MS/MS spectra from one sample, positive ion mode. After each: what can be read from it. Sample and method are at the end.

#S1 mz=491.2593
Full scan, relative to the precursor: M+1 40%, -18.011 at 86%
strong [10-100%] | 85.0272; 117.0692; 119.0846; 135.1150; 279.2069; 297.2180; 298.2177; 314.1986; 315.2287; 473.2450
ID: Composition C27H39O8+; not identified further. Retention 549 s. CE 20.

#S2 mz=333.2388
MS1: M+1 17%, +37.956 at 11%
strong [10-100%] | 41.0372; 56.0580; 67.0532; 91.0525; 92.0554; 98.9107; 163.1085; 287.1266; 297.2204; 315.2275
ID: Best ion formula, uncertain: C21H33O3+. This scan alone may not settle the call. Much of the strong signal is not assigned to this ion. Retention 549 s. CE 20.

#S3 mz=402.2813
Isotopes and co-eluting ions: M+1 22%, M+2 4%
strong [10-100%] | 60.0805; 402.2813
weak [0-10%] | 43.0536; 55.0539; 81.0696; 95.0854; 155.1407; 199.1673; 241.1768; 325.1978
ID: Best ion formula, uncertain: C21H40NO6+. Retention 549 s. CE 20.
Peak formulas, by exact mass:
  43.0536 = C3H7+
  55.0539 = C4H7+
  60.0805 = C3H10N+
  81.0696 = C6H9+
  95.0854 = C7H11+
  199.1673 = C12H23O2+
  325.1978 = C18H29O5+ loss of C3H11NO
  402.2813 = C21H40NO6+ (precursor)

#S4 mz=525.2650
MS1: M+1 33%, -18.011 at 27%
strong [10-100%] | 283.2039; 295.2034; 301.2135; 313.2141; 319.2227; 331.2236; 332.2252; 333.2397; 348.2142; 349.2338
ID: Ion C27H41O10+, likely [M+H]+ of C27H40O10; structure open. Likely class: Steroids and steroid derivatives. Retention 550 s. CE 20.
Peak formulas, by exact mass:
  283.2039 = C20H27O+
  295.2034 = C21H27O+
  301.2135 = C20H29O2+
  313.2141 = C21H29O2+
  331.2236 = C21H31O3+
  333.2397 = C21H33O3+
  349.2338 = C21H33O4+
Structure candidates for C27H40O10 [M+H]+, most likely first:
  CC12CC(=O)C3C(CCC4CC(O)CCC43C)C1CCC2C(=O)COC1OC(C(=O)O)C(O)C(O)C1O 8%
  CC12CC(=O)C3C(CCC4CC(OC5OC(C(=O)O)C(O)C(O)C5O)CCC43C)C1CCC2C(=O)CO 7%
  CC12CCC(=O)CC1CCC1C2CCC2(C)C1CCC2(O)C(=O)COC1OC(C(=O)O)C(O)C(O)C1O (in silico) 3%
  none of these 82%

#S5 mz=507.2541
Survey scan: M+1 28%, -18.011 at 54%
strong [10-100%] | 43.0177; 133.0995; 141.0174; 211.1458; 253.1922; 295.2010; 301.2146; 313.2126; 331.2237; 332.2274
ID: Composition C27H39O9+; not identified further. Retention 551 s. CE 20.

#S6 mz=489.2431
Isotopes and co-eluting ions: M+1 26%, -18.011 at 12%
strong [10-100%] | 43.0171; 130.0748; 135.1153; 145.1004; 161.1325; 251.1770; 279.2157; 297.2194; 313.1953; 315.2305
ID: Best ion formula, uncertain: C27H37O8+. Retention 552 s. CE 20.

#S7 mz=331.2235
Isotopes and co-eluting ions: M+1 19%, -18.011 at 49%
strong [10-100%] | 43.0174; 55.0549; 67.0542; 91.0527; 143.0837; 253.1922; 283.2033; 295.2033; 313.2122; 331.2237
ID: Composition C21H31O3+; not identified further. May be an in-source fragment. Retention 552 s. CE 20.
Peak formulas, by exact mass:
  43.0174 = C2H3O+
  67.0542 = C5H7+
  91.0527 = C7H7+
  143.0837 = C11H11+
  283.2033 = C20H27O+ loss of CH4O2
  295.2033 = C21H27O+ loss of 2 H2O
  331.2237 = C21H31O3+ (precursor)

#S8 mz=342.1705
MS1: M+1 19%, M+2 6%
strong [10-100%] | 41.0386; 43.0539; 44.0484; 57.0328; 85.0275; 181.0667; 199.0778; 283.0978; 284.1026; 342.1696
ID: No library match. Ranked ion formulas (unconfirmed): C17H28NO4S+ (score 0.76, explains 57%). The first would be C17H27NO4S as [M+H]+. Assuming C17H28NO4S+: peaks explained: 283.0978 C14H19O4S+, 199.0778 C10H15O2S+, 181.0667 C10H13OS+, 85.0275 C4H5O2+, 57.0328 C3H5O+, 44.0484 C2H6N+, 43.0539 C3H7+, 41.0386 C3H5+. Mass differences fit C3H9N to 283.0978. Retention 552 s. CE 20.

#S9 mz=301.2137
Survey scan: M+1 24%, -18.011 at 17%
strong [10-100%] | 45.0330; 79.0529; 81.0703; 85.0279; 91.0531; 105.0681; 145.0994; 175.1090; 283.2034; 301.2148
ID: Best ion formula, uncertain: C20H29O2+. Retention 552 s. CE 20.

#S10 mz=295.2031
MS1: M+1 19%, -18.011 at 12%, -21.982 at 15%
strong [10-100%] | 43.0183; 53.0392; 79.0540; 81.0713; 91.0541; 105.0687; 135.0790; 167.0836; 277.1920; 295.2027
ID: Composition C21H27O+; not identified further. May be an in-source fragment. Retention 552 s. CE 20.

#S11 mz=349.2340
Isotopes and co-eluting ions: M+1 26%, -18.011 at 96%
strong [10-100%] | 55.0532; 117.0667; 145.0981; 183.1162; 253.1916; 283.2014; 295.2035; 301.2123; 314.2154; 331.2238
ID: Best ion formula, uncertain: C21H33O4+. Much of the strong signal is not assigned to this ion. Retention 553 s. CE 20.

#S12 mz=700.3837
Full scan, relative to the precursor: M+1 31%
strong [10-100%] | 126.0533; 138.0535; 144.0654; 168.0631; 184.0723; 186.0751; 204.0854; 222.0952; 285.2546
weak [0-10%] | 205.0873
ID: Ion C35H58NO13+, likely [M+H]+ of C35H57NO13; structure open. Likely class: Steroids and steroid derivatives. Retention 553 s. CE 20.
Peak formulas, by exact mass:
  126.0533 = C6H8NO2+
  138.0535 = C7H8NO2+
  144.0654 = C6H10NO3+
  184.0723 = C9H12O4+•
  186.0751 = C8H12NO4+
  204.0854 = C8H14NO5+
  222.0952 = C8H16NO6+

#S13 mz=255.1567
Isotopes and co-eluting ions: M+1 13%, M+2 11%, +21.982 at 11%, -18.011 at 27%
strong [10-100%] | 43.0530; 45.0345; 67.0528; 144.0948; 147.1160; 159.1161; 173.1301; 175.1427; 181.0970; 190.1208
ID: Composition C14H23O4+; not identified further. May be an in-source fragment. Much of the strong signal is not assigned to this ion. Retention 553 s. CE 20.

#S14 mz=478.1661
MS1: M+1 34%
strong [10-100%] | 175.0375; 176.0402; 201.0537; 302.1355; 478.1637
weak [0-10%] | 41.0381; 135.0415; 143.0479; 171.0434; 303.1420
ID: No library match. No confident formula. Mass differences fit C6H8O6 to 302.1355. Fragments with one fitting formula: 41.0381 C3H5+. Retention 553 s. CE 20.

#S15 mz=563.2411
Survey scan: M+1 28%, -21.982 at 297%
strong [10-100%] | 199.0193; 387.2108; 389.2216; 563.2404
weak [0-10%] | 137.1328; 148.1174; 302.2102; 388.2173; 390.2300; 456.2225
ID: Best ion formula, uncertain: C27H40NaO11+. Retention 555 s. CE 20.
Peak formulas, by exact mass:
  199.0193 = C6H8NaO6+
  387.2108 = C21H32NaO5+
  563.2404 = C27H40NaO11+ (precursor)

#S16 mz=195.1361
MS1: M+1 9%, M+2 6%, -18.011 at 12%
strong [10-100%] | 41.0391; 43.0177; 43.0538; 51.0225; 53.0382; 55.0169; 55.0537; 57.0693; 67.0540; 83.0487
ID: Ion C12H19O2+, likely [M+H]+ of C12H18O2; structure open. Retention 555 s. CE 20.
Peak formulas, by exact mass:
  41.0391 = C3H5+
  43.0177 = C2H3O+
  43.0538 = C3H7+
  51.0225 = C4H3+
  53.0382 = C4H5+
  55.0169 = C3H3O+
  55.0537 = C4H7+
  57.0693 = C4H9+
  67.0540 = C5H7+
  83.0487 = C5H7O+

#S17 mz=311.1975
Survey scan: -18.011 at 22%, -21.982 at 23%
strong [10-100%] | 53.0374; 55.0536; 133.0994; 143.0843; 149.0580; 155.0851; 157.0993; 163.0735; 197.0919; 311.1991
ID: Best ion formula, uncertain: C21H27O2+. Retention 556 s. CE 20.

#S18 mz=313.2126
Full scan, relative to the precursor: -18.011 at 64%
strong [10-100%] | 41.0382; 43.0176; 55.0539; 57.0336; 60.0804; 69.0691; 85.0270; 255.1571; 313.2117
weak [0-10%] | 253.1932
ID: Best ion formula, uncertain: C21H29O2+. This scan alone may not settle the call. Retention 557 s. CE 20.
Peak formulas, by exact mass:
  41.0382 = C3H5+
  43.0176 = C2H3O+
  55.0539 = C4H7+
  57.0336 = C3H5O+
  69.0691 = C5H9+
  85.0270 = C4H5O2+
  253.1932 = C19H25+ loss of C2H4O2
  313.2117 = C21H29O2+ (precursor)

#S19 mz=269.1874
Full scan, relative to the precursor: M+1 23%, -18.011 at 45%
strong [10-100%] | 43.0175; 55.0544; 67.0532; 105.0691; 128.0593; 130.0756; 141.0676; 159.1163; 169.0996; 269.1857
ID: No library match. Ranked ion formulas (unconfirmed): C19H25O+ (score 0.63, explains 36%). Assuming C19H25O+: fragments: 169.0996 C13H13+, 159.1163 C12H15+, 105.0691 C8H9+, 67.0532 C5H7+, 55.0544 C4H7+, 43.0175 C2H3O+. Retention 558 s. CE 20.

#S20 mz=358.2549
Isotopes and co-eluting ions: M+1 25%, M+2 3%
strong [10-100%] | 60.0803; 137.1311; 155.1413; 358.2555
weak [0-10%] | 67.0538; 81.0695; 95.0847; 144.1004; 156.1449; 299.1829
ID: Tentatively the lipid CAR 12:1;O (C19H35NO5, [M+H]+). Retention 559 s. CE 20.
Peak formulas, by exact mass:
  60.0803 = C3H10N+
  67.0538 = C5H7+
  81.0695 = C6H9+
  95.0847 = C7H11+
  137.1311 = C10H17+
  144.1004 = C7H14NO2+
  155.1413 = C10H19O+
  299.1829 = C16H27O5+ loss of C3H9N
  358.2555 = C19H36NO5+ (precursor)

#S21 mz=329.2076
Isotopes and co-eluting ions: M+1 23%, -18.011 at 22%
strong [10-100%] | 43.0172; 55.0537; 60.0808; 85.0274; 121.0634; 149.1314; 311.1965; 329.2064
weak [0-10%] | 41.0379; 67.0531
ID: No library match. No confident formula. Fragments with one fitting formula: 149.1314 C11H17+, 121.0634 C8H9O+, 85.0274 C4H5O2+, 60.0808 C3H10N+, 55.0537 C4H7+, 43.0172 C2H3O+, 41.0379 C3H5+. Possible markers: 85.0274 (the acylcarnitine marker). Retention 560 s. CE 20.

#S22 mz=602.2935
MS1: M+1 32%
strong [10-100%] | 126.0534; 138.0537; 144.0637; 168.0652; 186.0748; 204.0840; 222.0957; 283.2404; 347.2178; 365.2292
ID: Best ion formula, uncertain: C29H48NO10S+. Retention 561 s. CE 20.
Peak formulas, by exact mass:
  126.0534 = C6H8NO2+
  138.0537 = C7H8NO2+
  144.0637 = C6H10NO3+
  168.0652 = C8H10NO3+
  186.0748 = C8H12NO4+
  222.0957 = C8H16NO6+
  283.2404 = C21H31+
  365.2292 = C21H33O5+

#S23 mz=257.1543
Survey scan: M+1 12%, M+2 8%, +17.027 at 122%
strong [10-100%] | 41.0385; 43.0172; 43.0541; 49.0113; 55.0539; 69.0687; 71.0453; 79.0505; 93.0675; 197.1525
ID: Best ion formula, uncertain: C14H25O2S+. Another ion of the same compound would help confirm this. Retention 561 s. CE 20.
Peak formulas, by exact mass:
  41.0385 = C3H5+
  43.0172 = C2H3O+
  43.0541 = C3H7+
  55.0539 = C4H7+
  69.0687 = C5H9+
  197.1525 = C12H21O2+ loss of C2H4S

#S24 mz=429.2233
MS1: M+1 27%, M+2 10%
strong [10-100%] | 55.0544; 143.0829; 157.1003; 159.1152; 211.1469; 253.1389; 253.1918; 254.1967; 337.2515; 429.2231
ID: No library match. No confident formula. Fragments with one fitting formula: 159.1152 C12H15+, 157.1003 C12H13+. Retention 561 s. CE 20.

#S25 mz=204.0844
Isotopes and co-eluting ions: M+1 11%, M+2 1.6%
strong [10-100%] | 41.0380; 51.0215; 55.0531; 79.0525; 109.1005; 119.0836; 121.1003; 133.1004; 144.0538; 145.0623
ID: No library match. No confident formula. Fragments with one fitting formula: 41.0380 C3H5+. Retention 562 s. CE 20.

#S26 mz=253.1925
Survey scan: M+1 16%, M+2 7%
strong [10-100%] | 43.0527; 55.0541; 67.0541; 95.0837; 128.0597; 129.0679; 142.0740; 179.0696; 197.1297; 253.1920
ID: Best ion formula, uncertain: C19H25+. Retention 563 s. CE 20.

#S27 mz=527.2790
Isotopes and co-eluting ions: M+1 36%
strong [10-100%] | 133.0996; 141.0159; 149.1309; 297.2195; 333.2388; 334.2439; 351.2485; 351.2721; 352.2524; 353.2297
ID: Best ion formula, uncertain: C27H43O10+. This scan alone may not settle the call. Much of the strong signal is not assigned to this ion. Retention 563 s. CE 20.

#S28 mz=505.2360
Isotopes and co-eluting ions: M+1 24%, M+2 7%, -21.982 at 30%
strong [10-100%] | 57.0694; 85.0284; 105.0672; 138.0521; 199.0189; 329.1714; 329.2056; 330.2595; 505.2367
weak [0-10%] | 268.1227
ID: Best ion formula, uncertain: C25H38NaO9+. Retention 563 s. CE 20.
Peak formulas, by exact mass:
  57.0694 = C4H9+
  85.0284 = C4H5O2+
  199.0189 = C6H8NaO6+
  268.1227 = C21H16+•
  329.1714 = C20H25O4+
  329.2056 = C19H30NaO3+
  505.2367 = C25H38NaO9+ (precursor)
Structure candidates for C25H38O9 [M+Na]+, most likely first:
  11-beta-hydroxyandrosterone-3-glucuronide, CC12CC(O)C3C(CCC4CC(OC5OC(C(=O)O)C(O)C(O)C5O)CCC43C)C1CCC2=O 10%
  none of these 90%

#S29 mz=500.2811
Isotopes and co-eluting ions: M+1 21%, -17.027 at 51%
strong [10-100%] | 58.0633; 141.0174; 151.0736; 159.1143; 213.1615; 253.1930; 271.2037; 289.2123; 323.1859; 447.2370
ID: Best ion formula, uncertain: C25H42NO9+. Retention 564 s. CE 20.

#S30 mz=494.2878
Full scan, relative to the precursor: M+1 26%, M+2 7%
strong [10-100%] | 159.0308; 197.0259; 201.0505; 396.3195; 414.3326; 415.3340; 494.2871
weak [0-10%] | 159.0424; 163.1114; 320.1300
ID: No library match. Ranked ion formulas (unconfirmed): C27H44NO5S+ (score 0.10, explains 56%). Mass differences fit SO3 to 414.3326. Retention 565 s. CE 20.

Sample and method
Source: Homo sapiens
Acquired on: Bruker TIMS tof MS
Material: urine
Extract: FASP residue (concentrate)
Sample: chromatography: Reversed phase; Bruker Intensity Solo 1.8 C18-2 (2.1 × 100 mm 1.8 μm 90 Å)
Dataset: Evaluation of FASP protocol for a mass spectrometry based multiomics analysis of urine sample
